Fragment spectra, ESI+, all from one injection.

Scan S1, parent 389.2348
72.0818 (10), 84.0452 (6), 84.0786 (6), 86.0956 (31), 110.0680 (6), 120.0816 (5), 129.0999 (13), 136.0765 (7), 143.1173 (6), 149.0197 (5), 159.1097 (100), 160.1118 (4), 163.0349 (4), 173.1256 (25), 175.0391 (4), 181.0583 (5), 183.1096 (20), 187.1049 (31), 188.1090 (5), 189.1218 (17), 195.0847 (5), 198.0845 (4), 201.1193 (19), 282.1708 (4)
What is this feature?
Likely formula C17H32N4O6 ([M+H]+, ion C17H33N4O6+). Confidence 0.80. Retention 2.2 min.
Peak formulas, by exact mass: 282.1708 = C15H24NO4+ (loss of C2H9N3O2); 198.0845 = C8H12N3O3+ (loss of C9H21NO3); 189.1218 = C8H17N2O3+; 187.1049 = C8H15N2O3+; 181.0583 = C8H9N2O3+; 175.0391 = C10H7O3+; 173.1256 = C8H17N2O2+; 163.0349 = C4H7N2O5+; 159.1097 = C7H15N2O2+; 149.0197 = C3H5N2O5+; 143.1173 = C7H15N2O+; 86.0956 = C5H12N+; 84.0786 = C5H10N+; 84.0452 = C4H6NO+; 72.0818 = C4H10N+
Chance of each structure for C17H32N4O6 [M+H]+: CCC(C)C(NC(=O)C(N)CO)C(=O)NC(C(=O)NC(C)C(=O)O)C(C)C (0.10); CC(C)CC(N)C(=O)NC(CO)C(=O)NC(C(=O)NC(C)C(=O)O)C(C)C (in silico) (0.05); CCC(C)C(N)C(=O)NC(CO)C(=O)NC(C(=O)NC(C)C(=O)O)C(C)C (in silico) (0.03); something else (0.82)

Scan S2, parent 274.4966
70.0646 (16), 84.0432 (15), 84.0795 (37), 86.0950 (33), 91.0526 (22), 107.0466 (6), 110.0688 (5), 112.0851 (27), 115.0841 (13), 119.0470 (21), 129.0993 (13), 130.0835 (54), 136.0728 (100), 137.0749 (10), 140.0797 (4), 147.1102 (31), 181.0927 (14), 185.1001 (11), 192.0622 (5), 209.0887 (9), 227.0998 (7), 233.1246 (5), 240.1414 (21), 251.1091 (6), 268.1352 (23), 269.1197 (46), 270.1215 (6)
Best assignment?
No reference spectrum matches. No confident formula. Fragments with one fitting formula: 70.0646 C4H8N+. Retention 2.4 min.

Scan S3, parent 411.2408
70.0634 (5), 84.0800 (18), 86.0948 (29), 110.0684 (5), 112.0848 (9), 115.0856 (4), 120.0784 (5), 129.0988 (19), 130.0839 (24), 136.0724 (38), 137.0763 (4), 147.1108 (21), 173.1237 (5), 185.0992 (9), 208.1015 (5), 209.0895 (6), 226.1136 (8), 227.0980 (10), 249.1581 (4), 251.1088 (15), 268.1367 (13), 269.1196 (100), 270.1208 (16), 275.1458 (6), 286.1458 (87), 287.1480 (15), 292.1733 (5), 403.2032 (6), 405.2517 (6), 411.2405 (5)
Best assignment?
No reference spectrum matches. No confident formula. Fragments with one fitting formula: 86.0948 C5H12N+, 84.0800 C5H10N+, 70.0634 C4H8N+. Retention 2.4 min.

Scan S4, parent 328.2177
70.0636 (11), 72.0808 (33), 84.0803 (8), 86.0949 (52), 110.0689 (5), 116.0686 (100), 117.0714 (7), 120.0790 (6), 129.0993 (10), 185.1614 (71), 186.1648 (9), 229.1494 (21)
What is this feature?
Tentatively Leu-Val-Pro, CC(C)CC(N)C(=O)NC(C(=O)N1CCCC1C(=O)O)C(C)C or a related isomer (C16H29N3O4, [M+H]+). Class: Carboxylic acids and derivatives. Confidence 0.52. Retention 2.4 min.
Peak formulas, by exact mass: 185.1614 = C10H21N2O+ (loss of C6H9NO3); 116.0686 = C5H10NO2+; 110.0689 = C5H8N3+; 86.0949 = C5H12N+; 84.0803 = C5H10N+; 72.0808 = C4H10N+; 70.0636 = C4H8N+
Chance of each structure for C16H29N3O4 [M+H]+: Ile-Val-Pro, CCC(C)C(N)C(=O)NC(C(=O)N1CCCC1C(=O)O)C(C)C (0.10); Val-Ile-Pro, CCC(C)C(NC(=O)C(N)C(C)C)C(=O)N1CCCC1C(=O)O (0.08); Leu-Val-Pro, CC(C)CC(N)C(=O)NC(C(=O)N1CCCC1C(=O)O)C(C)C (0.06); Val-Leu-Pro, CC(C)CC(NC(=O)C(N)C(C)C)C(=O)N1CCCC1C(=O)O (0.04); something else (0.72)

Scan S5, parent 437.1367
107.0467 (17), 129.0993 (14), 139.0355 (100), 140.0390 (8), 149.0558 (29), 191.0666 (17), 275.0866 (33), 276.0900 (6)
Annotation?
Ion formula C21H25O10+; adduct and structure open. A better scan would help confirm this. Much of the strong signal is not assigned to this ion. Retention 2.5 min.

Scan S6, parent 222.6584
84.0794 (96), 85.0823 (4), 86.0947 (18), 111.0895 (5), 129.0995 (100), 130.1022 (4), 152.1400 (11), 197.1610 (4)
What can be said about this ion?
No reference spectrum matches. No confident formula. Retention 2.5 min.

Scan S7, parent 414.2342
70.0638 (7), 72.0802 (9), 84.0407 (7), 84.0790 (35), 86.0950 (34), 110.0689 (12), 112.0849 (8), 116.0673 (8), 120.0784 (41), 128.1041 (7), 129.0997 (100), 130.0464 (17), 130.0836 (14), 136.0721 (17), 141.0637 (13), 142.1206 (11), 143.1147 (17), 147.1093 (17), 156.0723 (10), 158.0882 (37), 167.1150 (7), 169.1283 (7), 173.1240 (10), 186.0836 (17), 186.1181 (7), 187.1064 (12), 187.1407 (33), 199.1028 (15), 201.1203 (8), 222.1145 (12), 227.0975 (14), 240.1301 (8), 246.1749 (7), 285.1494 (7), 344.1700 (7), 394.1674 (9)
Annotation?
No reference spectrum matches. No confident formula. Fragments with one fitting formula: 86.0950 C5H12N+, 84.0790 C5H10N+, 72.0802 C4H10N+, 70.0638 C4H8N+. Retention 2.5 min.

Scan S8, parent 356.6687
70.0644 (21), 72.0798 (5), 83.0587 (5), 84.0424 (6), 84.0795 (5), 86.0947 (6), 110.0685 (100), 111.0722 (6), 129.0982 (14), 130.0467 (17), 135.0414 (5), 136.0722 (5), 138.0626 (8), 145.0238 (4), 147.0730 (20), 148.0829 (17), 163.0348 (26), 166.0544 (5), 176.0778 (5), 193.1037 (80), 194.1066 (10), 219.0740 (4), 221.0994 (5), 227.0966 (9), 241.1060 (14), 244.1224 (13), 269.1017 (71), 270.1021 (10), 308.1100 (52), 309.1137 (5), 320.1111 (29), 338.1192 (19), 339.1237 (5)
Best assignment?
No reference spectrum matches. No confident formula. Fragments with one fitting formula: 86.0947 C5H12N+, 70.0644 C4H8N+. Retention 2.6 min.

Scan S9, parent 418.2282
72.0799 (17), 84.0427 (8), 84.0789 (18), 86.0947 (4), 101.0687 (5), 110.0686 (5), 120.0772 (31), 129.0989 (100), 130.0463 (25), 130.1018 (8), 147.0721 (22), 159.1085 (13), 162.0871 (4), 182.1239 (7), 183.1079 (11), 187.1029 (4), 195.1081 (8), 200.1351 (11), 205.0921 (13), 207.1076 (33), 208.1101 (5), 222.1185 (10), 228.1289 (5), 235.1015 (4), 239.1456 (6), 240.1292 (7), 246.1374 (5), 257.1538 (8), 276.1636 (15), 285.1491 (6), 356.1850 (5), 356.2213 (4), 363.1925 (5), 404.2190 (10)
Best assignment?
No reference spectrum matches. No confident formula. Fragments with one fitting formula: 84.0789 C5H10N+, 72.0799 C4H10N+. Retention 2.6 min.

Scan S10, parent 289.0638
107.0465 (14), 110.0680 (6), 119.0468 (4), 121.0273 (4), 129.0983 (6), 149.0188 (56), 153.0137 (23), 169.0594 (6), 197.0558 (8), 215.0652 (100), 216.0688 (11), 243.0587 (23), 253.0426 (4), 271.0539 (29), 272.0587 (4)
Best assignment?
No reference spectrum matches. No confident formula. Losses from the precursor: H2O to 271.0539, CH2O2 to 243.0587, C2H2O3 to 215.0652. Retention 2.7 min.

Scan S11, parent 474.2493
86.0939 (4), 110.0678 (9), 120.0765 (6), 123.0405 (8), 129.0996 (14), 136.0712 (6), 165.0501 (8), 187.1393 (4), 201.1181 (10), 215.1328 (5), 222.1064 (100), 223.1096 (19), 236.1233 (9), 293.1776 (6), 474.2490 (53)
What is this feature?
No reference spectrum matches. No confident formula. Retention 2.7 min.

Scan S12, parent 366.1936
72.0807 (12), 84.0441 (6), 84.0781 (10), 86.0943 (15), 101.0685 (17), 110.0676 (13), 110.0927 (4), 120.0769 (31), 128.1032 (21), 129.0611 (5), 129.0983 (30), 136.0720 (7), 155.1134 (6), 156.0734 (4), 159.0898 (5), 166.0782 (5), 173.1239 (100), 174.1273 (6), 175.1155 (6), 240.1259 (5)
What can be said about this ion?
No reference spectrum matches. No confident formula. Fragments with one fitting formula: 101.0685 C4H9N2O+, 86.0943 C5H12N+, 72.0807 C4H10N+. Retention 2.8 min.

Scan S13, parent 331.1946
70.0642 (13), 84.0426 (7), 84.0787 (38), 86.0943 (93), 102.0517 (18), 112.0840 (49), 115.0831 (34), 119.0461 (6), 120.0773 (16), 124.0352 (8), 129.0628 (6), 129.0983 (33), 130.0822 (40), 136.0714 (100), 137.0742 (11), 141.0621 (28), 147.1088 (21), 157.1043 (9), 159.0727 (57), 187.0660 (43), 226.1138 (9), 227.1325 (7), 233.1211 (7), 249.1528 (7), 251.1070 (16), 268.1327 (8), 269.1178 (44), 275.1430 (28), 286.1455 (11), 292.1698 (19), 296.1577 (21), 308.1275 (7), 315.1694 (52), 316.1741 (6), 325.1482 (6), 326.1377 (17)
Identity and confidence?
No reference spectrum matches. No confident formula. Losses from the precursor: H2O + NH3 to 296.1577. Fragments with one fitting formula: 86.0943 C5H12N+, 84.0787 C5H10N+, 70.0642 C4H8N+. Retention 2.8 min.

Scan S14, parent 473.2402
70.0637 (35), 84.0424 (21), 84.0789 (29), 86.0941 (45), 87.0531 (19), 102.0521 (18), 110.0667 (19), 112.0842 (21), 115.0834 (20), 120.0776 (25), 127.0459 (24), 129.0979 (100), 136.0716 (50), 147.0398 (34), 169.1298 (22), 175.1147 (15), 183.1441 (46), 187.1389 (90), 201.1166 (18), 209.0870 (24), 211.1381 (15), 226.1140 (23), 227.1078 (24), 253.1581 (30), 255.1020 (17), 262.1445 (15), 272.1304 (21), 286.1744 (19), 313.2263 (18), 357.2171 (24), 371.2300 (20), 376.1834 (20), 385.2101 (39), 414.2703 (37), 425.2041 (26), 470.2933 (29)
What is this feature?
Tentative composition C24H33N4O6+. The call may need more than this one scan. Confidence 0.53. Retention 2.9 min.
Peak formulas, by exact mass: 385.2101 = C22H29N2O4+ (loss of C2H4N2O2); 376.1834 = C19H26N3O5+ (loss of C5H7NO); 357.2171 = C21H29N2O3+ (loss of C3H4N2O3); 313.2263 = C20H29N2O+ (loss of C4H4N2O5); 286.1744 = C13H24N3O4+ (loss of C11H9NO2); 253.1581 = C18H21O+; 211.1381 = C6H19N4O4+; 209.0870 = C5H13N4O5+; 147.0398 = C4H7N2O4+; 112.0842 = C5H10N3+; 87.0531 = C3H7N2O+; 86.0941 = C5H12N+; 84.0789 = C5H10N+; 70.0637 = C4H8N+

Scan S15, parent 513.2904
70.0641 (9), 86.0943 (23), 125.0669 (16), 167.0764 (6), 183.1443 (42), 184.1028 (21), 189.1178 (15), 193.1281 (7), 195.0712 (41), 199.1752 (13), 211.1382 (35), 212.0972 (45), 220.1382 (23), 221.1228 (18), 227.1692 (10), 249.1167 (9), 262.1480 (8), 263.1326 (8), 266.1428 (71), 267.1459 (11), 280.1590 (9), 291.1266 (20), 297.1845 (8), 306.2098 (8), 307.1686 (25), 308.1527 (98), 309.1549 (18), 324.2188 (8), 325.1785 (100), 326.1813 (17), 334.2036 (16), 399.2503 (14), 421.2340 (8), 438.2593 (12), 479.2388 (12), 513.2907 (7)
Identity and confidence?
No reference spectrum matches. No confident formula. Losses from the precursor: C2H5NO2 to 438.2593. Fragments with one fitting formula: 86.0943 C5H12N+, 70.0641 C4H8N+. Retention 3.0 min.

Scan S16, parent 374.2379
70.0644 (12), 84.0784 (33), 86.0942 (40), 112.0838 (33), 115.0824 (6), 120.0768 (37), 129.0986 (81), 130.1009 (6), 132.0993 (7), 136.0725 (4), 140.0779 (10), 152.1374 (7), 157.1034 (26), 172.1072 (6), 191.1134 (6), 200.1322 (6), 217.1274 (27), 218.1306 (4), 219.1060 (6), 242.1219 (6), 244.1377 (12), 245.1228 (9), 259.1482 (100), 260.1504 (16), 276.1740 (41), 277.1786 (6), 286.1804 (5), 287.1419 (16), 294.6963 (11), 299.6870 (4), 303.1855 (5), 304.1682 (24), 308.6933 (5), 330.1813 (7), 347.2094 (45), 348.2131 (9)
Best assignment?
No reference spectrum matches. No confident formula. Fragments with one fitting formula: 86.0942 C5H12N+, 84.0784 C5H10N+, 70.0644 C4H8N+. Retention 3.1 min.

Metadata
Organism: Solanum tuberosum
Acquired on: maXis
Preparation in this study: C18 reversed-phase UHPLC on a Bruker maXis Impact, positive polarity, LC-MS and LC-MS/MS.
Method: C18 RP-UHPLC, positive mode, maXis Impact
Dataset: Food potato 2018
Accession: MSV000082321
